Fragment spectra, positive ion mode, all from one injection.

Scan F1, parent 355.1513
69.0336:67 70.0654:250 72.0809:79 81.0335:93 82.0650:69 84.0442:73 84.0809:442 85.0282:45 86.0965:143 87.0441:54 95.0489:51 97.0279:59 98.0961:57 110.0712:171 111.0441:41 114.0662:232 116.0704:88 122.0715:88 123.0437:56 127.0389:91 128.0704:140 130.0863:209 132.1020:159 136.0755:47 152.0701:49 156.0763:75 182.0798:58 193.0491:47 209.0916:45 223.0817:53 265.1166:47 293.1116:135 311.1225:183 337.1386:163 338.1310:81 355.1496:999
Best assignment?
Small ions: 116.0704 C5H10NO2+, 98.0961 C6H12N+, 87.0441 C4H7O2+, 86.0965 C5H12N+, 85.0282 C4H5O2+, 84.0809 C5H10N+, 84.0442 C4H6NO+, 82.0650 C5H8N+, 72.0809 C4H10N+, 70.0654 C4H8N+. Possible markers: 86.0965 (leucine or isoleucine immonium), 84.0809 (lysine or pipecolate immonium), 84.0442 (glutamate or glutamine fragment). Formula candidates: C16H23N2O7+ (score 0.13, explains 87%). Retention 0.4 min.

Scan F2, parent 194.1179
58.0656:155[C3H8N+] 69.0702:33[C5H9+] 70.0654:49[C4H8N+] 72.0447:27[C3H6NO+] 80.0496:115[C5H6N+] 81.0336:27[C5H5O+] 84.0809:91[C5H10N+] 86.0965:87[C5H12N+] 96.0808:21[C6H10N+ (C5H6O2 lost)] 106.0652:30[C7H8N+ (C4H8O2 lost)] 107.0490:33[C7H7O+ (C4H9NO lost)] 122.0601:41[C7H8NO+ (C4H8O lost)] 124.0759:34[C7H10NO+ (C4H6O lost)] 129.1021:38 134.0601:20[C8H8NO+ (C3H8O lost)] 135.0440:493[C8H7O2+ (C3H9N lost)] 136.0388:40[C7H6NO2+ (C4H10 lost)] 136.0480:36 137.0461:26 141.9703:23 142.9784:23 145.0284:37 148.0756:23[C9H10NO+ (C2H6O lost)] 149.0597:36[C9H9O2+ (C2H7N lost)] 150.0550:30[C8H8NO2+ (C3H8 lost)] 150.1278:23[C10H16N+ (CO2 lost)] 152.0708:20[C8H10NO2+ (C3H6 lost)] 153.0546:26 166.0725:128 167.0563:34 167.1546:21 170.9734:50 177.0541:89 177.1021:23 178.0500:90 194.1177:999[C11H16NO2+ precursor]
Which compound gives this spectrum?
Likely formula C11H15NO2 ([M+H]+, ion C11H16NO2+). Retention 0.5 min.

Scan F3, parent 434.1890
58.0656:18[C3H8N+] 70.0654:70[C4H8N+] 72.0811:150[C4H10N+] 84.0809:51[C5H10N+] 86.0966:25[C5H12N+] 110.0966:26[C7H12N+] 112.0392:31[C5H6NO2+] 112.1120:31[C7H14N+] 127.0866:120[C6H11N2O+] 129.1386:23[C7H17N2+] 151.0867:28[C8H11N2O+] 153.1021:17[C8H13N2O+] 159.0590:25[C6H11N2OS+] 169.0972:319[C8H13N2O2+] 170.1003:20 183.1130:35[C9H15N2O2+] 198.1607:20[C10H20N3O+] 201.0692:207 215.0849:19 222.1602:15[C12H20N3O+] 235.0564:36 239.1862:15[C12H23N4O+] 240.1708:29[C12H22N3O2+] 257.1966:35[C12H25N4O2+] 266.0992:28[C9H20N3O2S2+] 272.1425:33[C12H22N3O2S+] 289.1680:25 304.1152:25[C12H22N3O2S2+] 306.1290:41 323.1571:111[C12H27N4O2S2+] 324.1590:16 374.1679:29[C15H28N5O2S2+ (C2H4O2 lost)] 392.1795:33[C15H30N5O3S2+ (C2H2O lost)] 416.1795:60[C17H30N5O3S2+ (H2O lost)] 417.1654:28[C17H29N4O4S2+ (NH3 lost)] 434.1892:999[C17H32N5O4S2+ precursor]
Best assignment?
Likely formula C17H31N5O4S2 ([M+H]+, ion C17H32N5O4S2+). Retention 0.5 min.

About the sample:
Organism or sample type: Mus musculus
MS platform: Q Exactive
Preparation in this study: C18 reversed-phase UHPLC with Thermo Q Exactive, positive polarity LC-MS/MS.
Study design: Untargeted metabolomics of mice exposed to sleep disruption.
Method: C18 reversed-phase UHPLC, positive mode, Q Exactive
Strain: C57BL/6N
Treatment: sleep disruption (group not specified)
Project: ONR MouseStudy
MassIVE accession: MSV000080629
